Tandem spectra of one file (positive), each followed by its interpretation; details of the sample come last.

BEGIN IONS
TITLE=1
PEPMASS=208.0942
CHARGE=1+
81.070 300 C6H9+
84.960 999
107.010 445 C4H4NaO2+
120.081 389 C8H10N+ (CH5NaO3 lost)
121.028 522 C7H5O2+ (C2H10NNaO lost)
124.073 789 C5H11NNaO+ (C4H4O2 lost)
143.997 558
149.023 386
191.070 327
208.093 664 precursor
END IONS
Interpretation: Likely formula C9H15NO3 ([M+Na]+, ion C9H15NNaO3+). This ion alone may not settle the call. RT = 1.9 min

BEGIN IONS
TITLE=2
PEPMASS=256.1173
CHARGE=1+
56.965 243
60.045 657 C2H6NO+
74.060 176 C3H8NO+
95.049 265 C6H7O+
121.028 852 C7H5O2+
179.070 178 C10H11O3+ (C2H7NO2 lost)
213.007 157
214.107 999 C10H16NO4+ (C2H2O lost)
253.038 315
256.117 442 precursor
END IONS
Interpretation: Best ion formula, uncertain: C12H18NO5+. RT = 1.9 min

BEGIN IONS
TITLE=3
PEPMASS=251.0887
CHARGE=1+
81.070 48 C6H9+
109.028 42 C6H5O2+
116.107 120
123.117 68 C9H15+
137.023 49 C7H5O3+
161.059 45 C10H9O2+ (CH7NaO3 lost)
179.070 82 C10H11O3+ (CH5NaO2 lost)
200.146 184
202.107 70
251.089 999 precursor
END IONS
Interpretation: Likely formula C11H16O5 ([M+Na]+, ion C11H16NaO5+). A better scan would help confirm this. RT = 1.9 min

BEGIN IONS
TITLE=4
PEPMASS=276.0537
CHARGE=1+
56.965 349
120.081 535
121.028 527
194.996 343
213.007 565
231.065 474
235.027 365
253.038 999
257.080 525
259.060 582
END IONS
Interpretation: Likely metal adduct ion. RT = 2.0 min

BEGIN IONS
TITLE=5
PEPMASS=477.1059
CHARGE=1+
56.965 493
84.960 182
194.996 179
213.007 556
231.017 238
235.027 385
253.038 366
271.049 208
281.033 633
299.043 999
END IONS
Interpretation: Likely metal adduct ion. RT = 2.0 min

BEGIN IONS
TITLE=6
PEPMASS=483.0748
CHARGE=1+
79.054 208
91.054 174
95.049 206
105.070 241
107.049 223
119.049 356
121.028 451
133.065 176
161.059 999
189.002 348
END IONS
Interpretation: Ranked ion formulas (unconfirmed): C20H19O14+, score 0.54. If C20H19O14+: assigned ions: 189.002 C6H5O7+, 161.059 C10H9O2+, 133.065 C9H9O+, 121.028 C7H5O2+, 119.049 C8H7O+, 107.049 C7H7O+, 105.070 C8H9+, 95.049 C6H7O+, 91.054 C7H7+, 79.054 C6H7+. RT = 2.0 min

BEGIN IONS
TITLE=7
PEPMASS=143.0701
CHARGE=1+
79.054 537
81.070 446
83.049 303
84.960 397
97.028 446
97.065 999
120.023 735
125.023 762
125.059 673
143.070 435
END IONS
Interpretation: Mass differences fit H2O to 125.059, CH2O2 to 97.065, C2H6O to 97.028, CH2O2 + H2O to 79.054. By mass alone: 125.059 C7H9O2+, 97.065 C6H9O+, 97.028 C5H5O2+, 83.049 C5H7O+, 81.070 C6H9+, 79.054 C6H7+. RT = 2.0 min

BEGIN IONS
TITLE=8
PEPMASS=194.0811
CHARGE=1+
57.034 260 C3H5O+
79.054 148 C6H7+
95.049 710 C6H7O+ (C4H5NO2 lost)
97.028 999 C5H5O2+ (C5H7NO lost)
123.044 457 C7H7O2+ (C3H5NO lost)
125.023 206 C6H5O3+ (C4H7N lost)
133.065 120 C9H9O+ (CH3NO2 lost)
151.075 113 C9H11O2+ (HNCO lost)
161.059 235
179.070 303
END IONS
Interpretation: Ion formula C10H12NO3+; adduct and structure open. A better scan would help confirm this. RT = 2.0 min

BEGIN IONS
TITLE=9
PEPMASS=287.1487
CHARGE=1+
69.033 61 C4H5O+
86.096 35
95.049 40
113.060 999 C6H9O2+
114.063 31
121.028 104 C7H5O2+
140.070 38
144.993 37
177.055 69
END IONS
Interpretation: [M+H]+ of C14H22O6; a weak lead is C=C(C)C(=O)OCCOCCOCCOC(=O)C(=C)C or something close to it. RT = 2.0 min.
Ranked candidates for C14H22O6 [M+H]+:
  C=C(C)C(=O)OCCOCCOCCOC(=O)C(=C)C: 38%
  not listed: 62%

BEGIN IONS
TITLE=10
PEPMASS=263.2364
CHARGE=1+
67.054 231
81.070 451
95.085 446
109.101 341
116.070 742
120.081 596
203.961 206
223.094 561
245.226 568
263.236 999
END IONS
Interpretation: Mass differences fit H2O to 245.226. By mass alone: 109.101 C8H13+, 95.085 C7H11+, 81.070 C6H9+, 67.054 C5H7+. RT = 2.0 min

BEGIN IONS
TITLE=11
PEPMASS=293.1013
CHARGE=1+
201.090 54 C13H13O2+ (C2H4O4 lost)
213.090 45 C14H13O2+ (CH4O4 lost)
229.086 191 C14H13O3+ (CH2O2 + H2O lost)
239.070 59 C15H11O3+ (3 H2O lost)
251.089 999
252.092 214
257.080 863 C15H13O4+ (2 H2O lost)
258.084 67
275.091 295 C15H15O5+ (H2O lost)
293.101 75 precursor
END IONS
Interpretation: Ion formula C15H17O6+; adduct and structure open. RT = 2.0 min

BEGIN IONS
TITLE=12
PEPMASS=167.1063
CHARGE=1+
79.054 449 C6H7+ (C4H8O2 lost)
84.960 999
93.070 298 C7H9+ (C3H6O2 lost)
97.065 185 C6H9O+ (C4H6O lost)
102.970 304
107.085 324 C8H11+ (C2H4O2 lost)
121.101 519
125.059 446 C7H9O2+ (C3H6 lost)
149.096 264 C10H13O+ (H2O lost)
167.106 927 precursor
END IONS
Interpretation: Likely formula C10H14O2 ([M+H]+, ion C10H15O2+). RT = 2.1 min.
Ranked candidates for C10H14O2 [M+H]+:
  Perillic acid, C=C(C)C1CC=C(C(=O)O)CC1: 20%
  myrtenic acid, CC1(C)C2CC=C(C(=O)O)C1C2: 6%
  not listed: 74%

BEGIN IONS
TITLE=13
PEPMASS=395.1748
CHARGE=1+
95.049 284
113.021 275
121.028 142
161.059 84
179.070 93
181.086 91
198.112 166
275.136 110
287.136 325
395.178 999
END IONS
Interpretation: By mass alone: 95.049 C6H7O+. RT = 2.1 min

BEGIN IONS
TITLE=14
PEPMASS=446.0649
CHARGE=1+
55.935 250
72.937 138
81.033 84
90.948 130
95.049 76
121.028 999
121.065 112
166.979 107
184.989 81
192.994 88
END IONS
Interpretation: Ranked ion formulas (unconfirmed): C19H16N3O8S+, score 0.09. By mass alone: 121.065 C8H9O+, 95.049 C6H7O+, 81.033 C5H5O+. RT = 2.1 min

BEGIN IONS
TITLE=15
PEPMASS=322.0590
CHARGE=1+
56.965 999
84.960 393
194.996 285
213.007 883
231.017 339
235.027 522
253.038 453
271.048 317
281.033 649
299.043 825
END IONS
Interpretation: Likely calcium adduct ion: CaC13H16NO6+. RT = 2.1 min

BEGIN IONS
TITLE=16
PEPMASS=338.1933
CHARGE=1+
85.065 105 C5H9O+
102.091 408 C5H12NO+
121.028 162 C7H5O2+
122.032 74
128.107 238 C7H14NO+
155.031 392 C5H8NaO4+
181.086 72 C10H13O3+
184.169 134 C11H22NO+
206.151 201 C11H21NNaO+
338.193 999 precursor
END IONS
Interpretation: Best ion formula, uncertain: C16H29NNaO5+. RT = 2.1 min.
Ranked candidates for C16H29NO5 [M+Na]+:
  COC(=O)CCC(=O)OC1CC(C)(C)N(CCO)C(C)(C)C1 (in silico): 12%
  not listed: 88%

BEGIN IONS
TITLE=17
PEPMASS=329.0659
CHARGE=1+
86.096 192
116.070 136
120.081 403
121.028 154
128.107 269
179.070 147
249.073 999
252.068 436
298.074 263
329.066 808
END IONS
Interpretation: By mass alone: 128.107 C7H14NO+, 120.081 C8H10N+, 116.070 C5H10NO2+, 86.096 C5H12N+. Often a marker: 120.081 (phenylalanine immonium), 86.096 (leucine or isoleucine immonium); isomers are possible. RT = 2.1 min

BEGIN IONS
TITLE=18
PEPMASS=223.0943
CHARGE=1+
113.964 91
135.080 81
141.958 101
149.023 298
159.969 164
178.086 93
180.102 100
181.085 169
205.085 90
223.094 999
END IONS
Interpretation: Best ion formula, uncertain: C10H16NaO4+. A better scan would help confirm this. RT = 2.1 min

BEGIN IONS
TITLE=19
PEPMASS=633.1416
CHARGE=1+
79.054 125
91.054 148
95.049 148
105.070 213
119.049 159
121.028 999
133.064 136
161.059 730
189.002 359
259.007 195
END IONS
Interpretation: Ranked ion formulas (unconfirmed): C27H30NaO16+, score 0.41; C29H29O16+, score 0.31. By mass alone: 105.070 C8H9+, 95.049 C6H7O+, 91.054 C7H7+, 79.054 C6H7+. RT = 2.1 min

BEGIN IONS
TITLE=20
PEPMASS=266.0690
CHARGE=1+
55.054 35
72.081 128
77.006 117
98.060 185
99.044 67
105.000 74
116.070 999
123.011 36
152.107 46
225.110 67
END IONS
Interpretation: Ranked ion formulas (unconfirmed): C9H16NO6S+, score 0.89. The first would be C9H15NO6S as [M+H]+. If C9H16NO6S+: peaks explained: 116.070 C5H10NO2+, 105.000 C3H5O2S+, 99.044 C5H7O2+, 98.060 C5H8NO+, 77.006 C2H5OS+, 72.081 C4H10N+. RT = 2.1 min

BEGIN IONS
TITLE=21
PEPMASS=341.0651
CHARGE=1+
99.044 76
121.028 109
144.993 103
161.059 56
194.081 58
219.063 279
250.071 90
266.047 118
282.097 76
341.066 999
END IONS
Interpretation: Best ion formula, uncertain: C13H18NaO7S+. A better scan would help confirm this. RT = 2.1 min

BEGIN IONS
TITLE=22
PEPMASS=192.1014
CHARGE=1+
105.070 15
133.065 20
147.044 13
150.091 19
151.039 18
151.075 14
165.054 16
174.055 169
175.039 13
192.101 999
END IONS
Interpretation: Ion formula C11H14NO2+; adduct and structure open. A better scan would help confirm this. RT = 2.2 min

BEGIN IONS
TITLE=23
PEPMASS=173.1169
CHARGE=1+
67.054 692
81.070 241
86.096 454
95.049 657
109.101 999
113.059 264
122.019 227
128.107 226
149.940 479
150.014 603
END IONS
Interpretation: Mass differences fit CH2O2 + H2O to 109.101. By mass alone: 128.107 C7H14NO+, 113.059 C6H9O2+, 109.101 C8H13+, 81.070 C6H9+, 67.054 C5H7+. RT = 2.2 min

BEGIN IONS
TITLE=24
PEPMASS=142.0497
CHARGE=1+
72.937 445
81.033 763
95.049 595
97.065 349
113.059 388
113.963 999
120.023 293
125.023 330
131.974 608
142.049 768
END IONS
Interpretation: Mass differences fit NH3 to 125.023. By mass alone: 125.023 C6H5O3+, 95.049 C6H7O+, 81.033 C5H5O+. RT = 2.2 min

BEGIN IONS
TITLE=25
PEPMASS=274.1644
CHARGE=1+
86.096 238
95.049 347 C6H7O+
109.028 156 C6H5O2+
121.028 264 C7H5O2+
137.023 173 C7H5O3+
161.060 251 C10H9O2+
179.070 999 C10H11O3+ (C3H13NO2 lost)
229.086 135
234.075 194
257.080 702
END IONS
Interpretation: Best ion formula, uncertain: C13H24NO5+. RT = 2.2 min

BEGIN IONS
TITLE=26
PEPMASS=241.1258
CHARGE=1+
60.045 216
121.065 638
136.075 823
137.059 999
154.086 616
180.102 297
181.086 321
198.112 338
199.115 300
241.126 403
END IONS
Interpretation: Ion formula C12H18NO4+; adduct and structure open. The selected precursor is its M+1 isotope peak. RT = 2.2 min

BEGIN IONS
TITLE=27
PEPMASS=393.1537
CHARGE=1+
95.049 999 C6H7O+
105.070 212 C8H9+
107.049 240 C7H7O+
119.049 255 C8H7O+
121.028 200 C7H5O2+
133.065 234 C9H9O+
149.023 589 C8H5O3+
150.026 307
161.060 459 C10H9O2+
179.070 269 C10H11O3+
END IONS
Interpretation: Best ion formula, uncertain: C20H25O8+. RT = 2.2 min.
Ranked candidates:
  Vermiculine, CC(=O)CC1CCC(=O)C=CC(=O)OC(CC(C)=O)CCC(=O)C=CC(=O)O1 as [M+H]+: 19%
  Diplopyrone, CC(O)C1C=CC2OC(=O)C=CC2O1 as [2M+H]+: 10%
  Diplobifuranylone D, CC(O)C1C=CC(C2C=CC(=O)O2)O1 as [2M+H]+: 3%
  not listed: 68%

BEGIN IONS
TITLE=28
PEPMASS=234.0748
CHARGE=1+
162.054 154 C9H8NO2+ (C3H4O2 lost)
162.091 196 C10H12NO+ (C2O3 lost)
188.070 999 C11H10NO2+ (CH2O2 lost)
189.054 387 C11H9O3+ (CH3NO lost)
190.086 897 C11H12NO2+ (CO2 lost)
191.070 181 C11H11O3+ (HNCO lost)
193.049 215 C10H9O4+ (C2H3N lost)
217.049 878 C12H9O4+ (NH3 lost)
217.084 370
234.075 721 precursor
END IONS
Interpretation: Best ion formula, uncertain: C12H12NO4+. A better scan would help confirm this. RT = 2.2 min

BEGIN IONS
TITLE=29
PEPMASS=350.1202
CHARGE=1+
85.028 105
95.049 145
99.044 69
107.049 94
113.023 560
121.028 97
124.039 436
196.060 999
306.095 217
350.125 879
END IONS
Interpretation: Ranked ion formulas (unconfirmed): C15H21NNaO7+, score 0.27. By mass alone: 124.039 C6H6NO2+, 113.023 C5H5O3+, 107.049 C7H7O+, 99.044 C5H7O2+, 95.049 C6H7O+, 85.028 C4H5O2+. RT = 2.2 min

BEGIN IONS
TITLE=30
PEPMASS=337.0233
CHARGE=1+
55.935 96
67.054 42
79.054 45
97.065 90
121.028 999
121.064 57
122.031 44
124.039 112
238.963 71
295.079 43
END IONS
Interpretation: Ranked ion formulas (unconfirmed): C12H9N4O6S+, score 0.31. By mass alone: 124.039 C6H6NO2+, 121.064 C8H9O+, 97.065 C6H9O+. RT = 2.3 min

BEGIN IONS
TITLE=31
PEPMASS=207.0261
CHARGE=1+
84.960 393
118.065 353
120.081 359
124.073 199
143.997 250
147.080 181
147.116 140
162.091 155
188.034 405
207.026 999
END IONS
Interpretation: Unknown. RT = 2.3 min

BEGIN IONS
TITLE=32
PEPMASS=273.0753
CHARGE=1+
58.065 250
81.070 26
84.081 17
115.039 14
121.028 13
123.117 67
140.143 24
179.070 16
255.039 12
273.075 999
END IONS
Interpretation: Best ion formula, uncertain: C15H13O5+. RT = 2.3 min

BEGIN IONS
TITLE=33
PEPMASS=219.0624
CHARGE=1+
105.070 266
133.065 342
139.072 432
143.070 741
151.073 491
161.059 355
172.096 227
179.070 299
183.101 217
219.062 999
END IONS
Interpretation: Ranked ion formulas (unconfirmed): C10H12NaO4+, score 0.14. By mass alone: 143.070 C7H11O3+, 105.070 C8H9+. RT = 2.3 min

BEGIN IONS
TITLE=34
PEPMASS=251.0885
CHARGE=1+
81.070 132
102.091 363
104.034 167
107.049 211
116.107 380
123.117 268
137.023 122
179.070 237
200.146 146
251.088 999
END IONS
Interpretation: By mass alone: 123.117 C9H15+, 116.107 C6H14NO+, 107.049 C7H7O+, 104.034 C3H6NO3+, 102.091 C5H12NO+, 81.070 C6H9+. RT = 2.3 min

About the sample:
Organism: Alternaria
Mass spectrometer: Q Exactive
Preparation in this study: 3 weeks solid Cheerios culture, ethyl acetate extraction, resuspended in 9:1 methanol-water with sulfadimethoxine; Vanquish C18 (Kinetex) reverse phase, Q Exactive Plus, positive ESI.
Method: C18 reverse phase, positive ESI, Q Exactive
Time: 3 weeks
Extract: ethyl acetate
Material: fungal culture extract
Project: Chemical and Genetic Fungal Diversity
